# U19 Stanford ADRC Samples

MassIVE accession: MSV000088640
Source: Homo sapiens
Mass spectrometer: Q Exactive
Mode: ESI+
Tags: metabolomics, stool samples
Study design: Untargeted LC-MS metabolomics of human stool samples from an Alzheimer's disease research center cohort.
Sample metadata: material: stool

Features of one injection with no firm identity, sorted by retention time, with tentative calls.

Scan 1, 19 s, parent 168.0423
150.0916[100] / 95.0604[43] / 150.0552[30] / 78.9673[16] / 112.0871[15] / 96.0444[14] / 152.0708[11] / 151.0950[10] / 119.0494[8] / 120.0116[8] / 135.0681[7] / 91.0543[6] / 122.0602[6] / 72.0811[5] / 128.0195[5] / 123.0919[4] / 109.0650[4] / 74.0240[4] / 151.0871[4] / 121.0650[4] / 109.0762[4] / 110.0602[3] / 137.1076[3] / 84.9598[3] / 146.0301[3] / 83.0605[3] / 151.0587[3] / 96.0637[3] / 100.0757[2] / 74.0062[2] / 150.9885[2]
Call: Best ion formula, uncertain: C6H11KNO2+. Another ion of the same compound would help confirm this. Much of the strong signal is not assigned to this ion.

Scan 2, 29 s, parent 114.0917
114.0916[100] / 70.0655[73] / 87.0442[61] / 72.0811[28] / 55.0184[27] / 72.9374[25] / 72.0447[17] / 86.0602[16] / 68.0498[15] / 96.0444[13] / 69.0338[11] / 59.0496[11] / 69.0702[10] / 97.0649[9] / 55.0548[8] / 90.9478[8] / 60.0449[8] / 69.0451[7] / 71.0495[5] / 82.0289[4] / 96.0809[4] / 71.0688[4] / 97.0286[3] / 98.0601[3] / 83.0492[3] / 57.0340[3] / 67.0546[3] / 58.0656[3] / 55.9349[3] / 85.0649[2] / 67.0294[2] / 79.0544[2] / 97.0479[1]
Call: Composition C6H12NO+; not identified further. Confidence 0.99.
Assigned peaks: 55.0184 = C3H3O+ loss of C3H9N; 55.0548 = C4H7+ loss of C2H5NO; 57.0340 = C3H5O+ loss of C3H7N; 59.0496 = C3H7O+ loss of C3H5N; 60.0449 = C2H6NO+ loss of C4H6; 67.0546 = C5H7+ loss of CH5NO; 68.0498 = C4H6N+ loss of C2H6O; 69.0338 = C4H5O+ loss of C2H7N; 69.0702 = C5H9+ loss of CH3NO; 70.0655 = C4H8N+ loss of C2H4O; 71.0495 = C4H7O+ loss of C2H5N; 72.0447 = C3H6NO+ loss of C3H6; 72.0811 = C4H10N+ loss of C2H2O; 83.0492 = C5H7O+ loss of CH5N; 86.0602 = C4H8NO+ loss of C2H4; 96.0809 = C6H10N+ loss of H2O; 97.0649 = C6H9O+ loss of NH3; 98.0601 = C5H8NO+ loss of CH4; 114.0916 = precursor
Structure candidates for C6H13NO2 [M+H-H2O]+, most likely first: Aminocaproic acid, NCCCCCC(=O)O (22%); none of these (78%)

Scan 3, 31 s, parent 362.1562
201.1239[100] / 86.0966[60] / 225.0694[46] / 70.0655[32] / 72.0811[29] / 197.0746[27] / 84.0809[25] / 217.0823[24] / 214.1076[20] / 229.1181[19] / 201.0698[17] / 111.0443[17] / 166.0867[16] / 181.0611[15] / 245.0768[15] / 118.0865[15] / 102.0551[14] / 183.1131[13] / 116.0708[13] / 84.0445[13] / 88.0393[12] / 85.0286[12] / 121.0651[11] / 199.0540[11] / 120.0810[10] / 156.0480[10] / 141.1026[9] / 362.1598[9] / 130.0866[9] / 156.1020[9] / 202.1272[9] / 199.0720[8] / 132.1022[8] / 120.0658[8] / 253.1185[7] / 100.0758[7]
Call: Best ion formula, uncertain: C14H24N3O8+. Confidence 0.61.
Assigned peaks: 70.0655 = C4H8N+; 72.0811 = C4H10N+; 84.0445 = C4H6NO+; 84.0809 = C5H10N+; 85.0286 = C4H5O2+; 86.0966 = C5H12N+; 88.0393 = C3H6NO2+; 100.0758 = C5H10NO+; 102.0551 = C4H8NO2+; 111.0443 = C6H7O2+; 116.0708 = C5H10NO2+; 118.0865 = C5H12NO2+; 120.0658 = C4H10NO3+; 120.0810 = C8H10N+; 121.0651 = C8H9O+; 130.0866 = C6H12NO2+; 132.1022 = C6H14NO2+; 141.1026 = C7H13N2O+; 156.1020 = C8H14NO2+; 166.0867 = C9H12NO2+ loss of C5H12N2O6; 181.0611 = C8H9N2O3+ loss of C6H15NO5; 183.1131 = C9H15N2O2+ loss of C5H9NO6; 199.0720 = C8H11N2O4+ loss of C6H13NO4; 201.1239 = C9H17N2O3+ loss of C5H7NO5; 214.1076 = C10H16NO4+ loss of C4H8N2O4; 217.0823 = C8H13N2O5+ loss of C6H11NO3; 229.1181 = C10H17N2O4+ loss of C4H7NO4; 245.0768 = C9H13N2O6+ loss of C5H11NO2; 253.1185 = C12H17N2O4+ loss of C2H7NO4; 362.1598 = precursor
Structure candidates for C14H23N3O8 [M+H]+, most likely first: Asp-Ile-Asp, CCC(C)C(NC(=O)C(N)CC(=O)O)C(=O)NC(CC(=O)O)C(=O)O (10%); Leu-Asp-Asp, CC(C)CC(N)C(=O)NC(CC(=O)O)C(=O)NC(CC(=O)O)C(=O)O (7%); Ile-Asp-Asp, CCC(C)C(N)C(=O)NC(CC(=O)O)C(=O)NC(CC(=O)O)C(=O)O (6%); CC1(N(CC(=O)O)CC(=O)O)CN(CC(=O)O)CCN(CC(=O)O)C1 (6%); Val-Glu-Asp, CC(C)C(N)C(=O)NC(CCC(=O)O)C(=O)NC(CC(=O)O)C(=O)O (5%); none of these (66%)

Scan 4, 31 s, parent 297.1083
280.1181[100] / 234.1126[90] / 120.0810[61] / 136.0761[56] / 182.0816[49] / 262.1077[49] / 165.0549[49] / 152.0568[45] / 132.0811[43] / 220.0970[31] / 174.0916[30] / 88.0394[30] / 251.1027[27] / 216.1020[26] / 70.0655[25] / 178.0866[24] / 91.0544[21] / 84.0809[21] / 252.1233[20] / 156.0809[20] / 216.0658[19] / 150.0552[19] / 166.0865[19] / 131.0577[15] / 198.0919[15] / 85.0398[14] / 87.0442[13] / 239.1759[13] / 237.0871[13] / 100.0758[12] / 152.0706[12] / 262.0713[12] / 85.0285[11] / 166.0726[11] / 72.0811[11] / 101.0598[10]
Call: Ion C13H17N2O6+, likely [M+H]+ of C13H16N2O6; structure open. Confidence 0.95.
Assigned peaks: 70.0655 = C4H8N+; 72.0811 = C4H10N+; 84.0809 = C5H10N+; 85.0285 = C4H5O2+; 85.0398 = C3H5N2O+; 87.0442 = C4H7O2+; 88.0394 = C3H6NO2+; 91.0544 = C7H7+; 100.0758 = C5H10NO+ loss of C8H7NO5; 101.0598 = C5H9O2+ loss of C8H8N2O4; 120.0810 = C8H10N+ loss of C5H7NO6; 132.0811 = C9H10N+ loss of C4H7NO6; 136.0761 = C8H10NO+ loss of C5H7NO5; 150.0552 = C8H8NO2+ loss of C5H9NO4; 152.0706 = C8H10NO2+ loss of C5H7NO4; 156.0809 = C11H10N+ loss of C2H7NO6; 165.0549 = C9H9O3+ loss of C4H8N2O3; 166.0865 = C9H12NO2+ loss of C4H5NO4; 174.0916 = C11H12NO+ loss of C2H5NO5; 178.0866 = C10H12NO2+ loss of C3H5NO4; 182.0816 = C9H12NO3+ loss of C4H5NO3; 216.0658 = C12H10NO3+ loss of CH7NO3; 220.0970 = C12H14NO3+ loss of CH3NO3; 237.0871 = C11H13N2O4+ loss of C2H4O2; 251.1027 = C12H15N2O4+ loss of CH2O2; 262.0713 = C13H12NO5+ loss of H2O + NH3
Structure candidates for C13H16N2O6 [M+H]+, most likely first: Aspartyltyrosine, NC(CC(=O)O)C(=O)NC(Cc1ccc(O)cc1)C(=O)O (28%); none of these (72%)

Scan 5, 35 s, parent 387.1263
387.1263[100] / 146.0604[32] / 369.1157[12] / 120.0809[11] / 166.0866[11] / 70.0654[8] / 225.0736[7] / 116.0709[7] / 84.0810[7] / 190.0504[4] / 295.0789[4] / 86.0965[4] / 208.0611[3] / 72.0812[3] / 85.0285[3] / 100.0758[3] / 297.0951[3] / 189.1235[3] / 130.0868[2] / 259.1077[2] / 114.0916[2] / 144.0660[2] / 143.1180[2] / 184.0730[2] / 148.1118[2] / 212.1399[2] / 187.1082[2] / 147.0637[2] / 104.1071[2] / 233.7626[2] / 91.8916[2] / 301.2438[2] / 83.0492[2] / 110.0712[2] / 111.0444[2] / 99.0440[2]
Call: Neutral losses: H2O to 369.1157, C6H10O5 to 225.0736. Candidate ion formulas, none certain: C13H19N6O8+ (score 0.52, explains 100%). If right, neutral C13H18N6O8, [M+H]+. If C13H19N6O8+: peaks explained: 369.1157 C13H17N6O7+, 297.0951 C10H13N6O5+, 295.0789 C10H11N6O5+, 225.0736 C7H9N6O3+, 212.1399 C10H18N3O2+, 208.0611 C10H10NO4+, 190.0504 C10H8NO3+, 187.1082 C8H15N2O3+, 166.0866 C9H12NO2+, 148.1118 C10H14N+, 146.0604 C9H8NO+, 144.0660 C6H10NO3+, 143.1180 C7H15N2O+, 130.0868 C6H12NO2+, 120.0809 C8H10N+, 116.0709 C5H10NO2+, 114.0916 C6H12NO+, 111.0444 C6H7O2+, 110.0712 C5H8N3+, 104.1071 C5H14NO+, 100.0758 C5H10NO+, 99.0440 C5H7O2+, 86.0965 C5H12N+, 85.0285 C4H5O2+, 84.0810 C5H10N+, 83.0492 C5H7O+, 72.0812 C4H10N+, 70.0654 C4H8N+.

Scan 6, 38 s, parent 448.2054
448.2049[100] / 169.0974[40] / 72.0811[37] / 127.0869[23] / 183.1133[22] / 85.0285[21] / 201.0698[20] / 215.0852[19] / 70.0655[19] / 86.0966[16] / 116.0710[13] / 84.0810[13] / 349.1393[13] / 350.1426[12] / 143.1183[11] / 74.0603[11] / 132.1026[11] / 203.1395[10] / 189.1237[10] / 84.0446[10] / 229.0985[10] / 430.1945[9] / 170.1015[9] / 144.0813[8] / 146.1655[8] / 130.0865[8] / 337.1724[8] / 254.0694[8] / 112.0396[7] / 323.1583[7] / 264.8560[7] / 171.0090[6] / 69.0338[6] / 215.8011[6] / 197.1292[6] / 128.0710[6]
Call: Neutral losses: H2O to 430.1945. By mass alone: 169.0974 C8H13N2O2+, 146.1655 C7H20N3+, 144.0813 C10H10N+, 143.1183 C7H15N2O+, 132.1026 C6H14NO2+, 130.0865 C6H12NO2+, 128.0710 C6H10NO2+, 127.0869 C6H11N2O+, 116.0710 C5H10NO2+, 112.0396 C5H6NO2+, 86.0966 C5H12N+, 85.0285 C4H5O2+, 84.0810 C5H10N+, 84.0446 C4H6NO+, 74.0603 C3H8NO+, 72.0811 C4H10N+, 70.0655 C4H8N+, 69.0338 C4H5O+. Possible markers: 86.0966 (leucine or isoleucine immonium), 84.0810 (lysine or pipecolate immonium), 84.0446 (glutamate or glutamine fragment). Candidate ion formulas, none certain: C17H30N5O9+ (score 0.10, explains 96%).

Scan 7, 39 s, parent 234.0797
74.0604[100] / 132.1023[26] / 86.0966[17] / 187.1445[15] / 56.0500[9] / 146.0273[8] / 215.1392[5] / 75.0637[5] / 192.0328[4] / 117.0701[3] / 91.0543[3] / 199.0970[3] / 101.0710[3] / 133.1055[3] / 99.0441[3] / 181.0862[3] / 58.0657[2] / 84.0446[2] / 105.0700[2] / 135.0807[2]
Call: Candidate ion formulas, none certain: C9H16NO4S+ (score 0.86, explains 72%). If C9H16NO4S+: peaks explained: 192.0328 C6H10NO4S+, 146.0273 C5H8NO2S+, 132.1023 C6H14NO2+, 86.0966 C5H12N+, 74.0604 C3H8NO+, 56.0500 C3H6N+.

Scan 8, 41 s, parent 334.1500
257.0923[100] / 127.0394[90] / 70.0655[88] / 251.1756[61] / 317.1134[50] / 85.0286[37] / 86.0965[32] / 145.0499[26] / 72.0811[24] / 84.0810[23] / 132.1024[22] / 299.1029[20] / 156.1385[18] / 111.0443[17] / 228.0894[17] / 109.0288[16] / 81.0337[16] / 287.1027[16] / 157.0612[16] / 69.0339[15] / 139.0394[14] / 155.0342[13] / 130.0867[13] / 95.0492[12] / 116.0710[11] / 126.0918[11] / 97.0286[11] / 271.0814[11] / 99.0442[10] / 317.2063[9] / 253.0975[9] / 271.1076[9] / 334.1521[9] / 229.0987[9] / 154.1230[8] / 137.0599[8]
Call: Best ion formula, uncertain: C14H24NO8+. Confidence 0.70.
Assigned peaks: 69.0339 = C4H5O+; 70.0655 = C4H8N+; 72.0811 = C4H10N+; 81.0337 = C5H5O+; 84.0810 = C5H10N+; 85.0286 = C4H5O2+; 86.0965 = C5H12N+; 95.0492 = C6H7O+; 97.0286 = C5H5O2+; 99.0442 = C5H7O2+; 109.0288 = C6H5O2+; 111.0443 = C6H7O2+; 116.0710 = C5H10NO2+; 126.0918 = C7H12NO+; 127.0394 = C6H7O3+; 130.0867 = C6H12NO2+; 132.1024 = C6H14NO2+; 137.0599 = C8H9O2+ loss of C6H15NO6; 139.0394 = C7H7O3+ loss of C7H17NO5; 145.0499 = C6H9O4+ loss of C8H15NO4; 154.1230 = C9H16NO+ loss of C5H8O7; 155.0342 = C7H7O4+ loss of C7H17NO4; 156.1385 = C9H18NO+ loss of C5H6O7; 271.0814 = C12H15O7+ loss of C2H9NO; 334.1521 = precursor
Structure candidates for C14H20O8 [M+NH4]+, most likely first: vanilloloside, COc1cc(CO)ccc1OC1OC(CO)C(O)C(O)C1O (7%); C=CCOC1OC(COC(C)=O)C(OC(C)=O)C1OC(C)=O (4%); none of these (89%)

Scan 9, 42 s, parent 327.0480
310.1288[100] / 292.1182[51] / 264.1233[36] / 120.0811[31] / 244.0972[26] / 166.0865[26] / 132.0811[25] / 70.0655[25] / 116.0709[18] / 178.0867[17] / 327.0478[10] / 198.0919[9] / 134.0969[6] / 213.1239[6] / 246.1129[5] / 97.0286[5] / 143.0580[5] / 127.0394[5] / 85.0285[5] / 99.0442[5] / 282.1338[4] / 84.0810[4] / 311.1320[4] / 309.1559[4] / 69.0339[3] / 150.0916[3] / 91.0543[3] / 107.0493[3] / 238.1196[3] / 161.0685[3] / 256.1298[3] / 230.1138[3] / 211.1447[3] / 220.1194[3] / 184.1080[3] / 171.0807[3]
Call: By mass alone: 120.0811 C8H10N+, 116.0709 C5H10NO2+, 97.0286 C5H5O2+, 70.0655 C4H8N+. Possible markers: 120.0811 (phenylalanine immonium), 70.0655 (proline immonium).

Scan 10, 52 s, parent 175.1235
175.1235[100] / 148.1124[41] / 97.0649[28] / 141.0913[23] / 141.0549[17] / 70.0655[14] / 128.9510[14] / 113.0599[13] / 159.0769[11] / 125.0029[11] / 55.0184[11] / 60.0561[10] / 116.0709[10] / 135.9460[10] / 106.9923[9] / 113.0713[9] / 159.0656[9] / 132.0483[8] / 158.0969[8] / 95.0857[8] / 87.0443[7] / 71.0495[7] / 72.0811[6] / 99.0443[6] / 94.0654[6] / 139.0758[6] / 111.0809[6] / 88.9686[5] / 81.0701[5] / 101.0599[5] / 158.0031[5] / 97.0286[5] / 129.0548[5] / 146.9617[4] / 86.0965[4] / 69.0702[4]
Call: Best ion formula, uncertain: C11H15N2+. This scan alone may not settle the call.

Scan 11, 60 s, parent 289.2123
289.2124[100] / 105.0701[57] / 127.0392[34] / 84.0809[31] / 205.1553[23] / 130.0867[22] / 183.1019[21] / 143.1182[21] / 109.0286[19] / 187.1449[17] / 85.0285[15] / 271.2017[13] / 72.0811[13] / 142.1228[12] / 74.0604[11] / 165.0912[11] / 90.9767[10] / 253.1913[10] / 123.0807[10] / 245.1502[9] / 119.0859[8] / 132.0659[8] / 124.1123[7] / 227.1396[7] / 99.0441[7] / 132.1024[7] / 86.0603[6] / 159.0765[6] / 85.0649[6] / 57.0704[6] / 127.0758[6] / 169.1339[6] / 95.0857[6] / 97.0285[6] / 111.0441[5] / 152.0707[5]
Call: Best ion formula, uncertain: C14H29N2O4+. Confidence 0.69.
Assigned peaks: 57.0704 = C4H9+; 72.0811 = C4H10N+; 74.0604 = C3H8NO+; 84.0809 = C5H10N+; 85.0285 = C4H5O2+; 85.0649 = C5H9O+; 86.0603 = C4H8NO+; 95.0857 = C7H11+ loss of C7H18N2O4; 97.0285 = C5H5O2+ loss of C9H24N2O2; 99.0441 = C5H7O2+ loss of C9H22N2O2; 105.0701 = C8H9+ loss of C6H20N2O4; 109.0286 = C6H5O2+ loss of C8H24N2O2; 111.0441 = C6H7O2+ loss of C8H22N2O2; 119.0859 = C9H11+ loss of C5H18N2O4; 123.0807 = C8H11O+ loss of C6H18N2O3; 124.1123 = C8H14N+ loss of C6H15NO4; 127.0392 = C6H7O3+ loss of C8H22N2O; 127.0758 = C7H11O2+ loss of C7H18N2O2; 130.0867 = C6H12NO2+ loss of C8H17NO2; 132.0659 = C5H10NO3+ loss of C9H19NO; 132.1024 = C6H14NO2+ loss of C8H15NO2; 142.1228 = C8H16NO+ loss of C6H13NO3; 143.1182 = C7H15N2O+ loss of C7H14O3; 152.0707 = C8H10NO2+ loss of C6H19NO2; 159.0765 = C6H11N2O3+ loss of C8H18O; 169.1339 = C9H17N2O+ loss of C5H12O3; 187.1449 = C9H19N2O2+ loss of C5H10O2; 205.1553 = C9H21N2O3+ loss of C5H8O; 227.1396 = C11H19N2O3+ loss of C3H10O; 245.1502 = C11H21N2O4+ loss of C3H8; 253.1913 = C14H25N2O2+ loss of 2 H2O; 271.2017 = C14H27N2O3+ loss of H2O; 289.2124 = precursor

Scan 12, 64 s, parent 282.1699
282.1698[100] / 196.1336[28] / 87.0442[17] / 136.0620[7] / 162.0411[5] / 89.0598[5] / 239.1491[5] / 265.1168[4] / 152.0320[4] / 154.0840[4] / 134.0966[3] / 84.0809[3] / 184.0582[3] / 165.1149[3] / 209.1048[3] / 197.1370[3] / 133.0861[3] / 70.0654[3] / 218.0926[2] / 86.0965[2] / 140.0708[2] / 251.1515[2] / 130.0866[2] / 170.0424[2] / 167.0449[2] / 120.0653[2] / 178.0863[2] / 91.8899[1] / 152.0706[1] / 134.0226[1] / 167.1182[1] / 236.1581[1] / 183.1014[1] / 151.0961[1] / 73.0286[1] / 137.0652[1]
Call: Best ion formula, uncertain: C15H24NO4+. Confidence 0.51.
Assigned peaks: 70.0654 = C4H8N+; 73.0286 = C3H5O2+; 84.0809 = C5H10N+ loss of C10H14O4; 86.0965 = C5H12N+ loss of C10H12O4; 87.0442 = C4H7O2+ loss of C11H17NO2; 120.0653 = C4H10NO3+ loss of C11H14O; 130.0866 = C6H12NO2+ loss of C9H12O2; 134.0966 = C9H12N+ loss of C6H12O4; 140.0708 = C7H10NO2+ loss of C8H14O2; 151.0961 = C6H15O4+ loss of C9H9N; 152.0706 = C8H10NO2+ loss of C7H14O2; 165.1149 = C10H15NO+•; 178.0863 = C10H12NO2+ loss of C5H12O2; 183.1014 = C10H15O3+ loss of C5H9NO; 196.1336 = C11H18NO2+ loss of C4H6O2; 209.1048 = C11H15NO3+•; 282.1698 = precursor

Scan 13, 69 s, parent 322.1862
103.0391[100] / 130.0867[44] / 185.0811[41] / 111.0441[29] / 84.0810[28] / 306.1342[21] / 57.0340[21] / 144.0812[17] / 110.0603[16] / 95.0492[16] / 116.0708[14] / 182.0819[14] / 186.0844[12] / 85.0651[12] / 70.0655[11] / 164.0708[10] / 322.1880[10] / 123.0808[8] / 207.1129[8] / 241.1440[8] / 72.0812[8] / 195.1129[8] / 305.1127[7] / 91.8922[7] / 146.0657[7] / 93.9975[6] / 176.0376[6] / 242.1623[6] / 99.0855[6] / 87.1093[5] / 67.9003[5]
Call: By mass alone: 130.0867 C6H12NO2+, 116.0708 C5H10NO2+, 111.0441 C6H7O2+, 110.0603 C6H8NO+, 103.0391 C4H7O3+, 95.0492 C6H7O+, 85.0651 C5H9O+, 84.0810 C5H10N+, 72.0812 C4H10N+, 70.0655 C4H8N+, 57.0340 C3H5O+. Possible markers: 84.0810 (lysine or pipecolate immonium). Candidate ion formulas, none certain: C14H28NO7+ (score 0.39, explains 76%).

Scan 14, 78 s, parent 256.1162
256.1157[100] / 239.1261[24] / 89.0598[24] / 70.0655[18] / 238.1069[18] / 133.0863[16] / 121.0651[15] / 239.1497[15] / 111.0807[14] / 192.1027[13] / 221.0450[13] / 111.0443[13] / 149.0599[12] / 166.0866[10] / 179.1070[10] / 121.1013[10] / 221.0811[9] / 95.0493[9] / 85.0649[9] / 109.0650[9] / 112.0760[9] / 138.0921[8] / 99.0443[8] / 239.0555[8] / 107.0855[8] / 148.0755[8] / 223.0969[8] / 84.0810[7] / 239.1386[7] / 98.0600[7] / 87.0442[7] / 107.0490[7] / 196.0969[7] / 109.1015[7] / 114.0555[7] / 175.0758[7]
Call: Composition C10H19NNaO5+; not identified further. Another ion of the same compound would help confirm this. Confidence 0.95.
Assigned peaks: 70.0655 = C4H8N+ loss of C6H11NaO5; 84.0810 = C5H10N+ loss of C5H9NaO5; 85.0649 = C5H9O+ loss of C5H10NNaO4; 87.0442 = C4H7O2+ loss of C6H12NNaO3; 89.0598 = C4H9O2+ loss of C6H10NNaO3; 95.0493 = C6H7O+ loss of C4H12NNaO4; 98.0600 = C5H8NO+ loss of C5H11NaO4; 99.0443 = C5H7O2+ loss of C5H12NNaO3; 107.0490 = C7H7O+ loss of C3H12NNaO4; 107.0855 = C8H11+ loss of C2H8NNaO5; 109.0650 = C7H9O+ loss of C3H10NNaO4; 109.1015 = C8H13+ loss of C2H6NNaO5; 111.0443 = C6H7O2+ loss of C4H12NNaO3; 111.0807 = C7H11O+ loss of C3H8NNaO4; 112.0760 = C6H10NO+ loss of C4H9NaO4; 114.0555 = C5H8NO2+ loss of C5H11NaO3; 121.0651 = C8H9O+ loss of C2H10NNaO4; 121.1013 = C9H13+ loss of CH6NNaO5; 133.0863 = C6H13O3+ loss of C4H6NNaO2; 138.0921 = C8H12NO+ loss of C2H7NaO4; 148.0755 = C9H10NO+ loss of CH9NaO4; 149.0599 = C9H9O2+ loss of CH10NNaO3; 166.0866 = C9H12NO2+ loss of CH7NaO3; 196.0969 = C10H14NO3+ loss of H5NaO2; 256.1157 = precursor

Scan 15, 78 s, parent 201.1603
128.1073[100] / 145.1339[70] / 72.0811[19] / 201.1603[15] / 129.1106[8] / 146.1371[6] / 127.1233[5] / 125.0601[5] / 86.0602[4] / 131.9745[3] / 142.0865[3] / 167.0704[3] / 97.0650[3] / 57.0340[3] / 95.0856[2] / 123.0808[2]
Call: [M+H]+ of C10H20N2O2; best candidate, uncertain: N-[4-(propanoylamino)butyl]propanamide, CCC(=O)NCCCCNC(=O)CC. Class: Carboxylic acids and derivatives. Confidence 0.62.
Assigned peaks: 72.0811 = C4H10N+ loss of C6H11NO2; 127.1233 = C7H15N2+ loss of C3H6O2; 128.1073 = C7H14NO+ loss of C3H7NO; 145.1339 = C7H17N2O+ loss of C3H4O; 201.1603 = precursor
Structure candidates for C10H20N2O2 [M+H]+, most likely first: N-[4-(propanoylamino)butyl]propanamide, CCC(=O)NCCCCNC(=O)CC (62%); none of these (38%)
